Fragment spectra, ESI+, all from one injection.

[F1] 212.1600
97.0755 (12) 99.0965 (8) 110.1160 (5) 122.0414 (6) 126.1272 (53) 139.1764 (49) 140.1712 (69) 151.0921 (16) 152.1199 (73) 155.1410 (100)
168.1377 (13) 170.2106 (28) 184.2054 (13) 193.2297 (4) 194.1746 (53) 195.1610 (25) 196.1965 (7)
Unknown. Elutes at 85.1 min.

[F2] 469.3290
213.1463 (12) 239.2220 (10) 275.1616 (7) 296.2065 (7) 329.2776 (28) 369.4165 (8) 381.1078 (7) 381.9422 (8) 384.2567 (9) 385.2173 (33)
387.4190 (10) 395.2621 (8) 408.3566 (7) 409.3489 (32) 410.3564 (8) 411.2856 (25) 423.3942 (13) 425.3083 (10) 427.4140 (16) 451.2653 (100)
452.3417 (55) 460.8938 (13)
Tentative composition C28H46NaO4+. This scan alone may not settle the call. Elutes at 85.1 min.

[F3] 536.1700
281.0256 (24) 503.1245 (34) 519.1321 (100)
Likely siloxane background ion. This scan alone may not settle the call. Elutes at 85.9 min.

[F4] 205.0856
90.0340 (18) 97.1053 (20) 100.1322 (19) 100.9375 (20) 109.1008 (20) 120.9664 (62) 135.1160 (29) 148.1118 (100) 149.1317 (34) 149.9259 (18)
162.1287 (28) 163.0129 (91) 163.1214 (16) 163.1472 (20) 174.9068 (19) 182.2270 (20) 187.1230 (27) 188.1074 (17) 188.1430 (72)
No annotation. Elutes at 86.1 min.

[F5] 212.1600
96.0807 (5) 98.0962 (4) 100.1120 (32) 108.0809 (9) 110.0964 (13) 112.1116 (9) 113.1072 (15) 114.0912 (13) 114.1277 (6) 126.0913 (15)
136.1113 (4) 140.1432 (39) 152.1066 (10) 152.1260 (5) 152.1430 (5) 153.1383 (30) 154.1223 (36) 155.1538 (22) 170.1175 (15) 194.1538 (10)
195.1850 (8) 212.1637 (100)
Unknown. Elutes at 86.1 min.

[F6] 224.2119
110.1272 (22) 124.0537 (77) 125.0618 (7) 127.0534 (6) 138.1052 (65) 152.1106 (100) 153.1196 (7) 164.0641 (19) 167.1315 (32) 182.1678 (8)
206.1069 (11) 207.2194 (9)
Ion formula C13H26N3+; adduct and structure open. This scan alone may not settle the call. Some main peaks are unassigned, so the spectrum may be mixed. Elutes at 86.9 min.

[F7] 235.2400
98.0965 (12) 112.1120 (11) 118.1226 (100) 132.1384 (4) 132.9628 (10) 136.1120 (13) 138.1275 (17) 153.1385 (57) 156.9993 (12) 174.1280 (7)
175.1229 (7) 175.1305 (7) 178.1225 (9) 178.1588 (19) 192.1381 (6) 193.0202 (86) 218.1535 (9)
Possibly a dimer of the ion at 118.1226. Elutes at 87.0 min.

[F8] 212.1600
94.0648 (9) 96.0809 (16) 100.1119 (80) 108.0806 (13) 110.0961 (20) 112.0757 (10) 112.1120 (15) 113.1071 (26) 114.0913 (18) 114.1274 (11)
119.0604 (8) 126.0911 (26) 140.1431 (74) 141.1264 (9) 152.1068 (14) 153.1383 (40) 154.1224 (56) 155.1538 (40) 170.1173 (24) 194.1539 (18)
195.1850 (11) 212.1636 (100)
Low-mass fragments fit 114.1274 C7H16N+, 100.1119 C6H14N+. Elutes at 87.1 min.

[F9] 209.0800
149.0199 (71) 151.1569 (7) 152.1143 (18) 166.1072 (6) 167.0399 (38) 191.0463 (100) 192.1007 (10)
Tentative composition C11H13O4+. This scan alone may not settle the call. Some main peaks are unassigned, so the spectrum may be mixed. Elutes at 87.4 min.

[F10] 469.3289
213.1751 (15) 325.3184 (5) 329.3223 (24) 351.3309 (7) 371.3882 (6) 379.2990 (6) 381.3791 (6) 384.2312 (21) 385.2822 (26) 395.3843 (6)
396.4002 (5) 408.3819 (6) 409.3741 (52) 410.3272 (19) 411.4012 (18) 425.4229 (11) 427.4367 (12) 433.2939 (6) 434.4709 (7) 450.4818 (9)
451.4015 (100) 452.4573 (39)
Tentative composition C28H46NaO4+. This scan alone may not settle the call. Elutes at 87.5 min.

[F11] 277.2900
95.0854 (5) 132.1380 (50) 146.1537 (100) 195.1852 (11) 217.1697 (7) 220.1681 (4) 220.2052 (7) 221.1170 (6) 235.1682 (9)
Unknown. Elutes at 87.5 min.

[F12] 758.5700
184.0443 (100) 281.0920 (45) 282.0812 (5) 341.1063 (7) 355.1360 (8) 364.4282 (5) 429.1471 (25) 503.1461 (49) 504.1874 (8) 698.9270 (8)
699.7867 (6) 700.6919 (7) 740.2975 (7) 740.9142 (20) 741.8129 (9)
Tentative composition C42H81NO8P+. Elutes at 88.2 min.

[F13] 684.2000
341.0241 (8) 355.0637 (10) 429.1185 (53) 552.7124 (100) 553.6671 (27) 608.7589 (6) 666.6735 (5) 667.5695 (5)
Likely siloxane background ion. This scan alone may not settle the call. Elutes at 88.6 min.

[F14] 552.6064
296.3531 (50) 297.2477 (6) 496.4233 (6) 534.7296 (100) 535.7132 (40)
Tentative composition C37H78NO+. Elutes at 88.7 min.

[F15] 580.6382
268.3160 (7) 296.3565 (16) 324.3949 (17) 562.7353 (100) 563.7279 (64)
Likely inorganic or metal-containing ion. Elutes at 88.7 min.

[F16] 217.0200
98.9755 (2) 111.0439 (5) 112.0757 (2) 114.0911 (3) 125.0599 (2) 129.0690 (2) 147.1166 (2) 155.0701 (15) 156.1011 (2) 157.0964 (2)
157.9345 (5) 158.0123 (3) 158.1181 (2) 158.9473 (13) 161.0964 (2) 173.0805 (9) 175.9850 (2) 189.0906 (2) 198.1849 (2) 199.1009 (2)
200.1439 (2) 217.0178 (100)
Unassigned. Elutes at 89.3 min.

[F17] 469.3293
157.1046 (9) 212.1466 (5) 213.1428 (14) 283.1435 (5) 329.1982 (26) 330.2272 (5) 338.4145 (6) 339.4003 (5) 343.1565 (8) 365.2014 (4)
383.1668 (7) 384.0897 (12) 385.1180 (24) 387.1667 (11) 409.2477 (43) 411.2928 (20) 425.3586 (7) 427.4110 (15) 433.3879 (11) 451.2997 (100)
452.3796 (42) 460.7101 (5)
Tentative composition C28H46NaO4+. This scan alone may not settle the call. Elutes at 89.6 min.

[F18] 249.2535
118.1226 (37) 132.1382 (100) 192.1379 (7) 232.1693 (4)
Low-mass fragments fit 132.1382 C7H18NO+, 118.1226 C6H16NO+. Elutes at 89.9 min.

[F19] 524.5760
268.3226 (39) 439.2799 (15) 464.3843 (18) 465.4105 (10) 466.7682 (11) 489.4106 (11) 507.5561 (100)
Tentative composition C35H74NO+. Elutes at 89.9 min.

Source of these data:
Species: Homo sapiens
Mass spectrometer: LTQ Orbitrap Velos
Run details: treatment: mock infection; method: lipidomics LC-MS/MS positive mode, HSS T3 column, LTQ Orbitrap Velos; time: 48 h; material: primary human airway epithelial cells
Dataset: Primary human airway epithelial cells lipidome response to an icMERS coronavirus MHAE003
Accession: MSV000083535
